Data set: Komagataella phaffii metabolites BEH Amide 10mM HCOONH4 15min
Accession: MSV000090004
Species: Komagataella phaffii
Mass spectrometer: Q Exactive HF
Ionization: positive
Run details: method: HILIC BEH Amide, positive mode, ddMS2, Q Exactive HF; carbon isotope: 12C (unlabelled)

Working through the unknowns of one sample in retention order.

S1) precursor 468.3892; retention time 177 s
71.0856 , 3.2
85.1014 , 3.2
89.0597 , 100.0
133.0860 , 72.0
177.1123 , 15.3
239.1491 , 5.9 (C10H23O6+)
283.1749 , 14.1 (C12H27O7+)
303.2087 , 6.5
303.2299 , 5.9
Likely formula C24H50O7 ([M+NH4]+, ion C24H54NO7+). Likely class: Organooxygen compounds.
Possible structures for C24H50O7 [M+NH4]+ (probability): Hexaethylene glycol monododecyl ether, CCCCCCCCCCCCOCCOCCOCCOCCOCCOCCO 0.21; CCCCCCCCCCC(C)OCCOCCOCCOCCOCCOCCO (in silico) 0.05; something else 0.74

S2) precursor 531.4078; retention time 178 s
54.9790 , 4.7
57.0700 , 21.4 (C4H9+)
69.0700 , 6.6 (C5H9+)
71.0855 , 26.9 (C5H11+)
73.0283 , 20.8 (C3H5O2+)
77.0054 , 6.9 (C2H5OS+)
85.1012 , 11.9 (C6H13+)
105.0005 , 100.0 (C3H5O2S+)
111.1170 , 6.0 (C8H15+)
123.0103 , 6.5 (C3H7O3S+)
178.8929 , 5.5
230.0495 , 5.8
277.3476 , 5.2
303.2203 , 9.5
316.3598 , 5.6
360.7409 , 5.0
448.8009 , 6.3
Likely CCCCCCCCCCCCOC(=O)CCSCCC(=O)OCCCCCCC(O)CCCCC or a close isomer (C30H58O5S, [M+H]+). Likely class: Carboxylic acids and derivatives.
Possible structures for C30H58O5S [M+H]+ (probability): Didodecyl 3,3'-sulphinylbispropionate, CCCCCCCCCCCCOC(=O)CC[S+]([O-])CCC(=O)OCCCCCCCCCCCC 0.30; CCCCCCCCCCCCOC(=O)CCSCCC(=O)OCCCCCCC(O)CCCCC 0.05; CCCCCCCCCCCCOC(=O)CCSCC(O)C(=O)OCCCCCCCCCCCC 0.04; CC(C)CCCCCCCCCOC(=O)CC[S+]([O-])CCC(=O)OCCCCCCCCCC(C)C (in silico) 0.03; CCCCCCCCCCCCOC(=O)CCSCCC(=O)OCCCCCCCCCCCCO (in silico) 0.03; something else 0.55

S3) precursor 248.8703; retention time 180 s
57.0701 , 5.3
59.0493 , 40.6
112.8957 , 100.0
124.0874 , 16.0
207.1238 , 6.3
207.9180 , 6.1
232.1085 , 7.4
No annotation.

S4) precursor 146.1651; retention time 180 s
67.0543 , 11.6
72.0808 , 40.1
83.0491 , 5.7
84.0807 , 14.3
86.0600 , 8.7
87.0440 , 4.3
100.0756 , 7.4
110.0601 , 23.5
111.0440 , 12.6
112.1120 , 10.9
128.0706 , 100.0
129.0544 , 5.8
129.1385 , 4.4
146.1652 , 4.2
Tentatively spermidine, NCCCCNCCCN (C7H19N3, [M+H]+). Some main peaks are unassigned, so the spectrum may be mixed.

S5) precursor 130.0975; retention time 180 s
57.0701 , 67.2 (C4H9+ (loss of CH3N3O))
59.0606 , 73.3 (C2H7N2+ (loss of C3H5NO))
70.0651 , 72.8 (C4H8N+ (loss of CH4N2O))
71.0491 , 19.7 (C4H7O+ (loss of CH5N3))
74.0964 , 100.0 (C4H12N+ (loss of CN2O))
84.0444 , 85.6 (C4H6NO+ (loss of CH6N2))
94.9193 , 18.5
Likely formula C5H11N3O ([M+H]+, ion C5H12N3O+).

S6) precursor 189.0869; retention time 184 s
84.0444 , 22.6 (C4H6NO+)
106.9047 , 15.2
130.0499 , 100.0 (C5H8NO3+ (loss of C2H5NO))
147.9312 , 19.0
165.9423 , 6.7
Tentatively Aceglutamide, CC(=O)NC(CCC(N)=O)C(=O)O or a related isomer (C7H12N2O4, [M+H]+).
Possible structures for C7H12N2O4 [M+H]+ (probability): Aceglutamide, CC(=O)NC(CCC(N)=O)C(=O)O 0.48; something else 0.52

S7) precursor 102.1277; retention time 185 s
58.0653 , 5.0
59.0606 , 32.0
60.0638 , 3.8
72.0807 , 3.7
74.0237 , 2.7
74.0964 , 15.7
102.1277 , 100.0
The ion is C6H16N+.

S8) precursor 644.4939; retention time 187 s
57.0701 , 3.3
77.9865 , 4.2
87.0442 , 4.1 (C4H7O2+)
89.0597 , 100.0 (C4H9O2+)
133.0860 , 62.6 (C6H13O3+)
177.1126 , 13.2 (C8H17O4+)
303.2148 , 7.5
358.1635 , 3.0
369.0089 , 3.3
421.2398 , 3.3
568.4816 , 3.0
Likely formula C32H66O11 ([M+NH4]+, ion C32H70NO11+). Likely class: Organooxygen compounds.
Possible structures for C32H66O11 [M+NH4]+ (probability): CCCCCCCCCCCCOCCOCCOCCOCCOCCOCCOCCOCCOCCOCCO 0.20; CC(C)CC(C)CC(CC(C)C)OCCOCCOCCOCCOCCOCCOCCOCCOCCOCCO 0.06; CCCCCCCCCCC(C)OCCOCCOCCOCCOCCOCCOCCOCCOCCOCCO (in silico) 0.04; something else 0.70
